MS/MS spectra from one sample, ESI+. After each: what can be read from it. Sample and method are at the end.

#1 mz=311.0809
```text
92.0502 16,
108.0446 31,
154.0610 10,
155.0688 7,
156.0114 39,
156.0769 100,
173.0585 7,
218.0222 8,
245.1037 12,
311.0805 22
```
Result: [M+H]+ of C12H14N4O4S, probably Sulfadimethoxine, COc1cc(NS(=O)(=O)c2ccc(N)cc2)nc(OC)n1. RT = 4.4 min.
Candidates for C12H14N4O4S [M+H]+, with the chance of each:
  79% Sulfadimethoxine, COc1cc(NS(=O)(=O)c2ccc(N)cc2)nc(OC)n1
  9% sulphamoprine, COc1cc(OC)nc(NS(=O)(=O)c2ccc(N)cc2)n1
  5% Sulfadoxine, COc1ncnc(NS(=O)(=O)c2ccc(N)cc2)c1OC
  7% something else
Peaks:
  92.0502: C6H6N+ (piece *c1ccc(N)cc1)
  108.0446: C6H6NO+
  154.0610: C6H8N3O2+ (piece *Nc1cc(OC)nc(OC)n1)
  156.0114: C6H6NO2S+ (piece *S(=O)(=O)c1ccc(N)cc1)
  156.0769: C6H10N3O2+ (piece *Nc1cc(OC)nc(OC)n1)
  245.1037: C12H13N4O2+ (H2O2S lost)
  311.0805: precursor

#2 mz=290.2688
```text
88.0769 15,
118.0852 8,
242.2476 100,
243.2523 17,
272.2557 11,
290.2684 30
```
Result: Ion C16H36NO3+, likely [M+H]+ of C16H35NO3; structure open. A better scan would help confirm this. RT = 5.8 min.
Peaks:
  88.0769: C4H10NO+
  242.2476: C15H32NO+ (CH4O2 lost)
  290.2684: precursor

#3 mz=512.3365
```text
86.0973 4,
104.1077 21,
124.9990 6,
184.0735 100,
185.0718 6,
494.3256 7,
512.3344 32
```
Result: Tentatively the lipid LPC 16:0;O (C24H50NO8P, [M+H]+). RT = 5.9 min.
Peaks:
  104.1077: C5H14NO+
  184.0735: C5H15NO4P+
  494.3256: C24H49NO7P+ (H2O lost)
  512.3344: precursor

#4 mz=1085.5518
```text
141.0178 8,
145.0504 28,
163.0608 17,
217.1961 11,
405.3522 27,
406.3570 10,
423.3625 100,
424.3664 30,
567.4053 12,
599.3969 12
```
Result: Tentatively CC1=C(O)C(=O)CC(OC2CC(C)(C)CC3C4=CCC5C6(C)CCC(OC7OC(C(=O)O)C(O)C(O)C7OC7OC(CO)C(O)C(O)C7OC7OC(CO)C(O)C(O)C7O)C(C)(CO)C6CCC5(C)C4(C)CCC23C)O1 or a related isomer (C54H84O22, [M+H]+). RT = 6.0 min.
Candidates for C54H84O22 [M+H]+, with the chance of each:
  70% CC1=C(O)C(=O)CC(OC2CC(C)(C)CC3C4=CCC5C6(C)CCC(OC7OC(C(=O)O)C(O)C(O)C7OC7OC(CO)C(O)C(O)C7OC7OC(CO)C(O)C(O)C7O)C(C)(CO)C6CCC5(C)C4(C)CCC23C)O1
  7% CC1=C(O)C(=O)CC(OC23CCC(C)(C)CC2C2=CCC4C5(C)CCC(OC6OC(C(=O)O)C(O)C(O)C6OC6OC(CO)C(O)C(O)C6OC6OC(CO)C(O)C(O)C6O)C(C)(CO)C5CCC4(C)C2(C)CC3C)O1
  23% something else
Peaks:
  141.0178: C6H5O4+
  145.0504: C6H9O4+
  163.0608: C6H11O5+
  217.1961: C16H25+
  405.3522: C30H45+
  423.3625: C30H47O+
  599.3969: C36H55O7+

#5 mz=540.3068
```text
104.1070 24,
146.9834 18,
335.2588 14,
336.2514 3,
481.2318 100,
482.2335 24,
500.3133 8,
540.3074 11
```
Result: Ion C26H48NNaO7P+, likely [M+Na]+ of C26H48NO7P; structure open. Class: Glycerophospholipids. RT = 6.5 min.
Peaks:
  104.1070: C5H14NO+
  335.2588: C21H35O3+
  481.2318: C23H39NaO7P+ (C3H9N lost)
  540.3074: precursor

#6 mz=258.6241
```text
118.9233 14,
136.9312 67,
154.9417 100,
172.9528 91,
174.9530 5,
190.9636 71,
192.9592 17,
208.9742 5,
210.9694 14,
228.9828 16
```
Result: Reads as inorganic or metal-containing ion. RT = 6.8 min

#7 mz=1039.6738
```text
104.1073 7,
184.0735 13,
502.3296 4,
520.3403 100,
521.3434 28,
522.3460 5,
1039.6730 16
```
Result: Best ion formula, uncertain: C52H101N2O14P2+. Much of the strong signal is not assigned to this ion. RT = 6.8 min

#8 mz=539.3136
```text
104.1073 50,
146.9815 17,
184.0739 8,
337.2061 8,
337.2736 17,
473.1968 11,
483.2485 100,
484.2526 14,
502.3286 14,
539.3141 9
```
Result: Fragments with one fitting formula: 104.1073 C5H14NO+. Formula: undetermined. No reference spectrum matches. RT = 6.8 min

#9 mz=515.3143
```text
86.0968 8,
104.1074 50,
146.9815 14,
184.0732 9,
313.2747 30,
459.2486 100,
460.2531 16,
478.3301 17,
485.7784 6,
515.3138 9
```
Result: Fragments with one fitting formula: 104.1074 C5H14NO+, 86.0968 C5H12N+. Formula: undetermined. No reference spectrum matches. RT = 7.0 min

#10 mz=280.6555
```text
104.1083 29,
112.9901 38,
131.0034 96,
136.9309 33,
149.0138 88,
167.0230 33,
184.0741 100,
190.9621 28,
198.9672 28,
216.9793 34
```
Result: Reads as inorganic or metal-containing ion. A better scan would help confirm this. RT = 7.2 min

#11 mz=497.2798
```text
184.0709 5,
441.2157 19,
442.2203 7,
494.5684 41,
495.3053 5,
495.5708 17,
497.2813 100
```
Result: Ion formula C28H43NaO4P+; adduct and structure open. Another ion of the same compound would help confirm this. RT = 8.3 min

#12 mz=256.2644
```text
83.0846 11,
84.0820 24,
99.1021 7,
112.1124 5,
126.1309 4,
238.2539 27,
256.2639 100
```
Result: Ion C16H34NO+, likely [M+H]+ of C16H33NO; structure open. A better scan would help confirm this. RT = 9.3 min.
Peaks:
  84.0820: C5H10N+
  112.1124: C7H14N+
  238.2539: C16H32N+ (H2O lost)
  256.2639: precursor

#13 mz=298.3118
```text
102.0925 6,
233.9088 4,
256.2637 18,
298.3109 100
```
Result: Best ion formula, uncertain: C19H40NO+. RT = 9.3 min.
Candidates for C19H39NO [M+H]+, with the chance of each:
  33% Hexadecanoic acid propylamide, CCCCCCCCCCCCCCCC(=O)NCCC
  3% Palmitoylisopropylamide, CCCCCCCCCCCCCCCC(=O)NC(C)C
  64% something else
Peaks:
  102.0925: C5H12NO+
  256.2637: C16H34NO+ (C3H6 lost)
  298.3109: precursor

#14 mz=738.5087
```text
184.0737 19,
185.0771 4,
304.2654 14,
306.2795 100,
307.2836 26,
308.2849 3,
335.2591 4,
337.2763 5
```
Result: Tentatively CCC=CCC=CCC=CCCCCCCCC(=O)OCC(O)COP(=O)(O)OCCNC(=O)CCCCCCCC=CCC=CCCCCC or a related isomer (C41H72NO8P, [M+H]+). Class: Glycerophospholipids. RT = 9.3 min.
Candidates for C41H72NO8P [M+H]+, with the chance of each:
  50% CCC=CCC=CCC=CCCCCCCCC(=O)OCC(O)COP(=O)(O)OCCNC(=O)CCCCCCCC=CCC=CCCCCC
  50% something else
Peaks:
  184.0737: C5H15NO4P+
  304.2654: C20H34NO+
  306.2795: C20H36NO+
  335.2591: C21H35O3+

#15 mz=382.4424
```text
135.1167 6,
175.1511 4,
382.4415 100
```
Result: Best ion formula, uncertain: C26H56N+. A better scan would help confirm this. RT = 9.4 min

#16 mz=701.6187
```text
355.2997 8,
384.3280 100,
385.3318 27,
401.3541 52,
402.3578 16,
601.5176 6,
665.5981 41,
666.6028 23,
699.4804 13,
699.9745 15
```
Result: Best ion formula, uncertain: C44H81N2O4+. RT = 9.6 min.
Candidates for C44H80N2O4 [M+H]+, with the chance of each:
  28% CCCCCCC(O)CCCCCCCCCCC(=O)NCc1cccc(CNC(=O)CCCCCCCCCCC(O)CCCCCC)c1
  17% CCCCCCC(O)CCCCCCCCCCC(=O)NCc1ccc(CNC(=O)CCCCCCCCCCC(O)CCCCCC)cc1
  3% CCCCCCCC(O)CCCCCCCCCC(=O)NCc1cccc(CNC(=O)CCCCCCCCCC(O)CCCCCCC)c1
  52% something else
Peaks:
  355.2997: C25H39O+
  384.3280: C26H42NO+
  401.3541: C26H45N2O+
  665.5981: C44H77N2O2+ (2 H2O lost)

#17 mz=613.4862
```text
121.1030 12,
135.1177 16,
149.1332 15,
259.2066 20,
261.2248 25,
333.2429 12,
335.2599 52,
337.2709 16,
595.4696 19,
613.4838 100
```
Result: Ion formula C39H65O5+; adduct and structure open. A better scan would help confirm this. RT = 9.6 min

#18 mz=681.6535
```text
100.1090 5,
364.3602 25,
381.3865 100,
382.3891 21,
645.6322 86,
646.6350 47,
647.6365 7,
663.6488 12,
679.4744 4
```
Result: Tentatively CCCCCCC(O)CCCCCCCCCCC(=O)NCCCCCCNC(=O)CCCCCCCCCCC(O)CCCCCC or a related isomer (C42H84N2O4, [M+H]+). RT = 9.7 min.
Candidates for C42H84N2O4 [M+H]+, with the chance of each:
  51% CCCCCCC(O)CCCCCCCCCCC(=O)NCCCCCCNC(=O)CCCCCCCCCCC(O)CCCCCC
  4% CCCCCCCCC(O)CCCCCCCCC(=O)NCCCCCCNC(=O)CCCCCCCCC(O)CCCCCCCC
  45% something else
Peaks:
  381.3865: C24H49N2O+
  645.6322: C42H81N2O2+ (2 H2O lost)

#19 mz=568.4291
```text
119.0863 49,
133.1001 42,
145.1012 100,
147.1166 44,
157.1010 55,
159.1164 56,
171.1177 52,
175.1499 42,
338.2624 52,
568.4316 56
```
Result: Fragments with one fitting formula: 171.1177 C13H15+, 157.1010 C12H13+, 147.1166 C11H15+, 145.1012 C11H13+, 119.0863 C9H11+. Formula: undetermined. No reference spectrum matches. RT = 9.7 min

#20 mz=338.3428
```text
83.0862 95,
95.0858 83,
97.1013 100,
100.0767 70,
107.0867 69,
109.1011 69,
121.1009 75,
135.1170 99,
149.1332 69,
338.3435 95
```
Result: Ion C22H44NO+, likely [M+H]+ of C22H43NO; structure open. RT = 9.8 min.
Peaks:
  83.0862: C6H11+
  95.0858: C7H11+
  97.1013: C7H13+
  100.0767: C5H10NO+
  107.0867: C8H11+
  109.1011: C8H13+
  121.1009: C9H13+
  135.1170: C10H15+
  149.1332: C11H17+
  338.3435: precursor

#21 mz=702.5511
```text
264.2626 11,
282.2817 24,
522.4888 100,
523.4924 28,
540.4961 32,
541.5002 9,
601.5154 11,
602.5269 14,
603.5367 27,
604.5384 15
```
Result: Best ion formula, uncertain: C39H76NO9+. A better scan would help confirm this. RT = 9.9 min

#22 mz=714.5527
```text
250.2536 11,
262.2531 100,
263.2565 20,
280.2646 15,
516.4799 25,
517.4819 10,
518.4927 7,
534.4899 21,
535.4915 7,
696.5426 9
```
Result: Tentatively the lipid HexCer 34:2;O3 (C40H75NO9, [M+H]+). RT = 9.9 min.
Peaks:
  250.2536: C17H32N+
  262.2531: C18H32N+
  280.2646: C18H34NO+
  516.4799: C34H62NO2+
  518.4927: C34H64NO2+
  534.4899: C34H64NO3+
  696.5426: C40H74NO8+ (H2O lost)

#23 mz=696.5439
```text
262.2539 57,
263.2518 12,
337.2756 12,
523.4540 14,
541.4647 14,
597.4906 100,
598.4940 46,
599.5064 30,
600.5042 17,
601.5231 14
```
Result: Tentatively the lipid HexCer 34:3;O2 (C40H73NO8, [M+H]+). A better scan would help confirm this. RT = 10.0 min.
Peaks:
  262.2539: C18H32N+
  337.2756: C21H37O3+
  597.4906: C39H65O4+ (CH9NO4 lost)
  599.5064: C39H67O4+ (CH7NO4 lost)
  601.5231: C39H69O4+ (CH5NO4 lost)

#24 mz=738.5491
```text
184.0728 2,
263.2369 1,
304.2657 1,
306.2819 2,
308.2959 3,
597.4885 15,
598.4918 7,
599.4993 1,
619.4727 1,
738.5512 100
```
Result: Likely the lipid HexCer 34:1;O3 (C40H77NO9, [M+Na]+). Another ion of the same compound would help confirm this. RT = 10.1 min.
Peaks:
  184.0728: C9H12O4+•
  263.2369: C18H31O+
  304.2657: C20H34NO+
  308.2959: C20H38NO+
  738.5512: precursor

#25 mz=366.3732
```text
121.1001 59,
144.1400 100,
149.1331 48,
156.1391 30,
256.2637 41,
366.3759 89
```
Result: Ion formula C24H48NO+; adduct and structure open. A better scan would help confirm this. RT = 10.3 min

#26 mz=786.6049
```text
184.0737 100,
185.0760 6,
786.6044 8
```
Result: Best ion formula, uncertain: C44H85NO8P+. Class: Glycerophospholipids. RT = 10.4 min.
Peaks:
  184.0737: C5H15NO4P+
  786.6044: precursor

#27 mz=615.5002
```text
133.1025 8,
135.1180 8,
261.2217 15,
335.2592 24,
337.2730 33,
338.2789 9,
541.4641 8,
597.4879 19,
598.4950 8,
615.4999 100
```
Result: Ion formula C39H67O5+; adduct and structure open. A better scan would help confirm this. RT = 10.5 min.
Peaks:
  133.1025: C10H13+
  135.1180: C10H15+
  261.2217: C18H29O+
  335.2592: C21H35O3+
  541.4641: C36H61O3+ (C3H6O2 lost)
  597.4879: C39H65O4+ (H2O lost)
  598.4950: C39H66O4+•
  615.4999: precursor

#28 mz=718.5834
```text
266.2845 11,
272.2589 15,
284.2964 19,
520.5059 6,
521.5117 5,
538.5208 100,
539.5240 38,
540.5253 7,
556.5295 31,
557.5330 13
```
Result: Likely the lipid HexCer 34:0;O3 (C40H79NO9, [M+H]+). RT = 10.5 min.
Peaks:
  266.2845: C18H36N+
  272.2589: C16H34NO2+
  284.2964: C18H38NO+
  521.5117: C38H65+
  538.5208: C34H68NO3+
  556.5295: C34H70NO4+

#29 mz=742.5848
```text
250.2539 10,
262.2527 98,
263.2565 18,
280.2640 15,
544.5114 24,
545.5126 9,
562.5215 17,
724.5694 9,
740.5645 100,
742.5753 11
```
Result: Ion formula C42H80NO9+; adduct and structure open. A better scan would help confirm this. RT = 10.5 min.
Peaks:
  250.2539: C17H32N+
  262.2527: C18H32N+
  280.2640: C18H34NO+
  544.5114: C36H66NO2+
  562.5215: C36H68NO3+

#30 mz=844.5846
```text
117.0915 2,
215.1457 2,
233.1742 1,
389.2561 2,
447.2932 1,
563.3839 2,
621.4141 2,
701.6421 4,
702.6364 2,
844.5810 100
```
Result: Ion formula C47H84NNaO8P+; adduct and structure open. Another ion of the same compound would help confirm this. RT = 10.6 min

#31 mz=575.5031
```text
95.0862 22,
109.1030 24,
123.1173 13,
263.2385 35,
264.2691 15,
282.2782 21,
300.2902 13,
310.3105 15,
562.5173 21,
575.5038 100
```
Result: Best ion formula, uncertain: C37H67O4+. A better scan would help confirm this. RT = 10.6 min

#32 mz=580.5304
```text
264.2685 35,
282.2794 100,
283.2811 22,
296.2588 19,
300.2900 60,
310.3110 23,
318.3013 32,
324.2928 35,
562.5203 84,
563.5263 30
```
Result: Ion C36H70NO4+, likely [M+H]+ of C36H69NO4; structure open. RT = 10.6 min.
Peaks:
  264.2685: C18H34N+
  282.2794: C18H36NO+
  296.2588: C18H34NO2+
  300.2900: C18H38NO2+
  310.3110: C20H40NO+
  318.3013: C18H40NO3+
  562.5203: C36H68NO3+ (H2O lost)

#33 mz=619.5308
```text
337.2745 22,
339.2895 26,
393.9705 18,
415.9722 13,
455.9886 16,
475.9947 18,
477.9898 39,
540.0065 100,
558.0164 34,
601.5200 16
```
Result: Best ion formula, uncertain: C39H71O5+. Much of the strong signal is not assigned to this ion. RT = 10.7 min

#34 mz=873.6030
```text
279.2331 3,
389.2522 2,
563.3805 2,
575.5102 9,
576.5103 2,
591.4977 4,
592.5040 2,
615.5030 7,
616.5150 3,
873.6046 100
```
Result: Formula: undetermined. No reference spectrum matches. RT = 10.8 min

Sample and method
Source given for the study: food metagenome
Mass spectrometer: maXis
Material: medium grain couscous
Study: GFOP - subsets - Qemistree
